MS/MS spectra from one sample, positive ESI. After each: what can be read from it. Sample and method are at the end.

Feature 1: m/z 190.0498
+++ (> 50 %): 149.0231 [C8H5O3+ (loss of C2H3N)]. ++ (10–50 %): 105.9632 150.0266. + (≤ 10 %): 95.0856 107.0855 109.1012 110.0087 121.0286 121.1012 128.0192 133.1010 135.1165 140.9509 149.9527 167.0556 167.9632 167.9955.
Annotation?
Best ion formula, uncertain: C10H8NO3+. (p = 0.53). Eluted at 1977 s.

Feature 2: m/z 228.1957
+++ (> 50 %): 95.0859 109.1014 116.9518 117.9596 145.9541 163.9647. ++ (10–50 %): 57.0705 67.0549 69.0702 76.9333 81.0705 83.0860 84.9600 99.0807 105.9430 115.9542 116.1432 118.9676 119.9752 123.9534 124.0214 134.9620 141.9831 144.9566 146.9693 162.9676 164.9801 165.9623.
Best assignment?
Best ion formula, uncertain: C13H26NO2+. Eluted at 1977 s.

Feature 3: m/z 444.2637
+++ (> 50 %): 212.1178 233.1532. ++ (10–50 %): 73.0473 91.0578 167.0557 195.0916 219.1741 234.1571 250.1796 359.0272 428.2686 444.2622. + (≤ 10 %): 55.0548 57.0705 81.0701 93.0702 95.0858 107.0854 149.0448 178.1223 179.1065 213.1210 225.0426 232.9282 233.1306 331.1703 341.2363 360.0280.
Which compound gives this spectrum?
Fragments with one fitting formula: 149.0448 C5H9O5+, 95.0858 C7H11+, 81.0701 C6H9+. Eluted at 1978 s.

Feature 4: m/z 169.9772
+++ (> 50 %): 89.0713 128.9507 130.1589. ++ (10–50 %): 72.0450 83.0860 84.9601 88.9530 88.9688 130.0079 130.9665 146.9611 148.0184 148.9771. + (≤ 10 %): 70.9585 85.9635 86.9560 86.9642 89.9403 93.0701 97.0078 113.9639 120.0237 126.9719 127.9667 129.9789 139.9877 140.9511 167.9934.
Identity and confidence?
Likely inorganic or metal-containing ion. (p = 0.80). Eluted at 1979 s.

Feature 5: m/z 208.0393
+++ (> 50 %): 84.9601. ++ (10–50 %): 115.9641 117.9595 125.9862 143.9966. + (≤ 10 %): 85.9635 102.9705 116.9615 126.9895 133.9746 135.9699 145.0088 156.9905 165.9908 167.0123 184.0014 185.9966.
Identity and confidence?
Likely inorganic or metal-containing ion. A better scan would help confirm this. (p = 0.78). Eluted at 1980 s.

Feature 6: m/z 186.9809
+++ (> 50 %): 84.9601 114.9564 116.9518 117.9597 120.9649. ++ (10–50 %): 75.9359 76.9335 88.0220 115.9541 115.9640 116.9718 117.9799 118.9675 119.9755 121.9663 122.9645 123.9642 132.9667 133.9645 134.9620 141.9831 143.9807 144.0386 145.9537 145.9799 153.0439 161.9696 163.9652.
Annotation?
Likely inorganic or metal-containing ion. (p = 0.80). Eluted at 1980 s.

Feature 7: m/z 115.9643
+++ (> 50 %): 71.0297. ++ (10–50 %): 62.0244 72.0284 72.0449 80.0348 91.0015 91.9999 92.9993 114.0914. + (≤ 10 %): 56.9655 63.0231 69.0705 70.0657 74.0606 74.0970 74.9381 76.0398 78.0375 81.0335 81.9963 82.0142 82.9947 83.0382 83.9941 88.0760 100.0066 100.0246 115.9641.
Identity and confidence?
Unknown. Eluted at 1981 s.

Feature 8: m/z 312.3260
+++ (> 50 %): 312.3254 [precursor]. ++ (10–50 %): 57.0706 [C4H9+] 71.0861 [C5H11+] 81.0703 [C6H9+] 85.1017 [C6H13+] 95.0859 [C7H11+]. + (≤ 10 %): 55.0548 [C4H7+] 57.0343 [C3H5O+] 67.0548 [C5H7+] 69.0705 [C5H9+] 72.0448 [C3H6NO+] 83.0859 [C6H11+] 84.9600 88.0221 89.0599 97.1013 [C7H13+] 99.0805 [C6H11O+] 107.0856 [C8H11+] 109.1012 [C8H13+] 123.1168 [C9H15+] 133.0646 157.0648 219.1738 249.9178 253.1584 267.9288 310.2152 310.3095.
Identity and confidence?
Ion C20H42NO+, likely [M+H]+ of C20H41NO; structure open. (p = 0.82). Eluted at 1983 s.

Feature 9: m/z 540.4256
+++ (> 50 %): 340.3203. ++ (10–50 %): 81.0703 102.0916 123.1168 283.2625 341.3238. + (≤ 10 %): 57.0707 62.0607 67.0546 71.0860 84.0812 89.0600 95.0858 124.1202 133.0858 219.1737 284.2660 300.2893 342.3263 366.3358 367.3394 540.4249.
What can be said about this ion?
Ion C31H58NO6+, likely [M+H]+ of C31H57NO6; structure open. Eluted at 1985 s.

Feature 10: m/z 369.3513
+++ (> 50 %): 81.0703 [C6H9+] 95.0858 [C7H11+] 109.1013 [C8H13+] 116.1071 123.1168 [C9H15+] 135.1167 [C10H15+] 147.1167 [C11H15+] 161.1322 [C12H17+] 369.3499 [precursor]. ++ (10–50 %): 57.0706 [C4H9+] 67.0548 [C5H7+] 69.0704 [C5H9+] 71.0860 [C5H11+] 73.0474 83.0860 [C6H11+] 91.0581 93.0702 [C7H9+] 97.1014 [C7H13+] 107.0856 [C8H11+] 119.0855 [C9H11+] 121.1013 [C9H13+] 133.1011 [C10H13+] 149.1325 [C11H17+] 175.1478 [C13H19+] 215.1798 [C16H23+] 219.1741 285.0093 340.3217.
What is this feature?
[M+H-2H2O]+ of C27H48O2; a weak lead is 5-beta-cholestan-3-beta,6-beta-diol, CC(C)CCCC(C)C1CCC2C3CC(O)C4CC(O)CCC4(C)C3CCC12C or something close to it. Class: Steroids and steroid derivatives. (p = 0.66). Eluted at 1985 s.

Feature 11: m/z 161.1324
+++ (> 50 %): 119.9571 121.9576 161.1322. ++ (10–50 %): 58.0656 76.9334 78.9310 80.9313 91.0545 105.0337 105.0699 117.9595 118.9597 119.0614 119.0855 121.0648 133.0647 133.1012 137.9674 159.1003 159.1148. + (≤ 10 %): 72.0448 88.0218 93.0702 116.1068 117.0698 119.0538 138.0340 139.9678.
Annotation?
Composition C12H17+; not identified further. Possibly formed in the source. Some main peaks are unassigned, so the spectrum may be mixed. Eluted at 1985 s.

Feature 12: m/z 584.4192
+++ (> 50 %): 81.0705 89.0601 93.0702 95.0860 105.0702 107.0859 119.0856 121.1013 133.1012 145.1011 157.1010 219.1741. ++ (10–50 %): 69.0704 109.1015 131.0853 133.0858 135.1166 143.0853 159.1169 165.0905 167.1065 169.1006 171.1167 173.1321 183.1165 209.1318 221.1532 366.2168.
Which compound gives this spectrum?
Fragments with one fitting formula: 171.1167 C13H15+, 159.1169 C12H15+, 157.1010 C12H13+, 145.1011 C11H13+, 143.0853 C11H11+, 135.1166 C10H15+, 133.1012 C10H13+, 133.0858 C6H13O3+, 131.0853 C10H11+, 121.1013 C9H13+, 119.0856 C9H11+, 109.1015 C8H13+, 107.0859 C8H11+, 105.0702 C8H9+, 95.0860 C7H11+, 93.0702 C7H9+, 89.0601 C4H9O2+, 69.0704 C5H9+. Eluted at 1986 s.

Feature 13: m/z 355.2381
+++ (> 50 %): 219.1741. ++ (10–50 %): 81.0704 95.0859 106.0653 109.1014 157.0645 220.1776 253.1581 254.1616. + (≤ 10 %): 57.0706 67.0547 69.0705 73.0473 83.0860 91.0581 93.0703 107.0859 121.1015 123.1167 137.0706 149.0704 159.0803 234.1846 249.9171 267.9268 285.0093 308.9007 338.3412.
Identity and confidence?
Fragments with one fitting formula: 157.0645 C11H9O+, 137.0706 C7H9N2O+, 123.1167 C9H15+, 121.1015 C9H13+, 109.1014 C8H13+, 107.0859 C8H11+, 106.0653 C7H8N+, 95.0859 C7H11+, 93.0703 C7H9+, 83.0860 C6H11+, 81.0704 C6H9+, 67.0547 C5H7+. Eluted at 1987 s.

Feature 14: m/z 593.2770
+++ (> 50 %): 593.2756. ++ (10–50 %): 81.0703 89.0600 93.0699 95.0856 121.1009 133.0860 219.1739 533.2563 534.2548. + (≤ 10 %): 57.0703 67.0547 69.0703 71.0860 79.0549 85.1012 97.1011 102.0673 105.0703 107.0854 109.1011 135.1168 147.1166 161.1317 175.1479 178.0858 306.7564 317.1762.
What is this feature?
Neutral losses: C2H4O2 to 533.2563. Fragments with one fitting formula: 147.1166 C11H15+, 135.1168 C10H15+, 133.0860 C6H13O3+, 121.1009 C9H13+, 109.1011 C8H13+, 107.0854 C8H11+, 105.0703 C8H9+, 97.1011 C7H13+, 95.0856 C7H11+, 93.0699 C7H9+, 89.0600 C4H9O2+, 85.1012 C6H13+, 81.0703 C6H9+, 71.0860 C5H11+, 69.0703 C5H9+, 67.0547 C5H7+, 57.0703 C4H9+. Eluted at 1988 s.

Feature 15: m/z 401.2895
+++ (> 50 %): 95.0858 [C7H11+] 97.0287 [C5H5O2+] 99.0444 [C5H7O2+] 317.1781. ++ (10–50 %): 57.0706 [C4H9+] 60.0451 67.0545 [C5H7+] 69.0340 [C4H5O+] 69.0703 [C5H9+] 71.0861 [C5H11+] 81.0339 [C5H5O+] 81.0704 [C6H9+] 83.0860 [C6H11+] 85.1014 [C6H13+] 93.0699 [C7H9+] 105.0701 [C8H9+] 109.0284 [C6H5O2+] 109.1013 [C8H13+] 119.0855 [C9H11+] 127.0389 [C6H7O3+] 129.0183 [C5H5O4+] 144.1380 145.1006 [C11H13+] 159.1166 [C12H15+] 207.9886 219.1737 [C15H23O+] 318.1819 335.1885.
Best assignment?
Best ion formula, uncertain: C22H41O6+. (p = 0.61). Eluted at 1988 s.

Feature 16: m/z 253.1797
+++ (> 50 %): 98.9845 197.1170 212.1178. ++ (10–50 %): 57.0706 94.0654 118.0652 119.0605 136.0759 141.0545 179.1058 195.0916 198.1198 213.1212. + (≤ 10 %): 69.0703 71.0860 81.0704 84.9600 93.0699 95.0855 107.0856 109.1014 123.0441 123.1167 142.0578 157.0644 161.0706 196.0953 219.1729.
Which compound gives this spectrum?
Ion C15H25O3+, likely [M+H]+ of C15H24O3; structure open. Some main peaks are unassigned, so the spectrum may be mixed. Eluted at 1990 s.

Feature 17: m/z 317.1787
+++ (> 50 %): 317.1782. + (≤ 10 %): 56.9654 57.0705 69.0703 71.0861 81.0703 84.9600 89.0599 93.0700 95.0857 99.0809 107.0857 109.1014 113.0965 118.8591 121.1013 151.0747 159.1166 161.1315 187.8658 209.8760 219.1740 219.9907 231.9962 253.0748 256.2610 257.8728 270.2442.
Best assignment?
Fragments with one fitting formula: 159.1166 C12H15+, 121.1013 C9H13+, 113.0965 C7H13O+, 109.1014 C8H13+, 107.0857 C8H11+, 99.0809 C6H11O+, 95.0857 C7H11+, 93.0700 C7H9+, 89.0599 C4H9O2+, 81.0703 C6H9+, 69.0703 C5H9+. Eluted at 1992 s.

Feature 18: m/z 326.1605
+++ (> 50 %): 88.0219 [C3H6NS+]. ++ (10–50 %): 98.9845 119.9936 [C3H6NS2+]. + (≤ 10 %): 57.0706 62.0607 89.0256 89.0601 90.0177 95.0859 116.9719 133.0859 174.9918 230.8683 233.9000 243.8851 261.8940 263.8889 270.0990 284.2942 326.1628 [precursor].
Best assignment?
[M+H]+ of C17H27NOS2; a weak lead is CN(C)C(=S)Sc1cc(C(C)(C)C)c(O)c(C(C)(C)C)c1 or something close to it. (p = 0.51). Eluted at 1992 s.
Possible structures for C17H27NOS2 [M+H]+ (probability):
- 28% CN(C)C(=S)Sc1cc(C(C)(C)C)c(O)c(C(C)(C)C)c1
- 72% not listed

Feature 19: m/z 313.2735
+++ (> 50 %): 57.0706 [C4H9+] 71.0861 [C5H11+] 85.1016 [C6H13+] 95.0860 [C7H11+]. ++ (10–50 %): 55.0548 [C4H7+] 57.0342 [C3H5O+] 67.0547 [C5H7+] 69.0704 [C5H9+] 72.0448 81.0703 [C6H9+] 83.0859 [C6H11+] 84.9600 88.0217 89.0600 97.1012 [C7H13+] 99.0807 [C6H11O+] 109.1014 [C8H13+] 123.1167 [C9H15+] 157.0642 219.1745 249.9176 250.9000 253.1577 267.9286 313.2744 [precursor]. + (≤ 10 %): 86.1047 93.0703 [C7H9+] 159.0797.
Annotation?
Likely the lipid MG 16:0 (C19H38O4, [M+H-H2O]+). (p = 0.87). Eluted at 1993 s.

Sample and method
Species: Nelumbo nucifera
MS platform: Q Exactive
Study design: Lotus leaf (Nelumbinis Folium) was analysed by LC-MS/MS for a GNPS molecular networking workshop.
This injection: material: leaf; method: Q Exactive
Data set: Workshop molecular network
Keywords: Lotus leaf (Nelumbinis Folium), GNPS
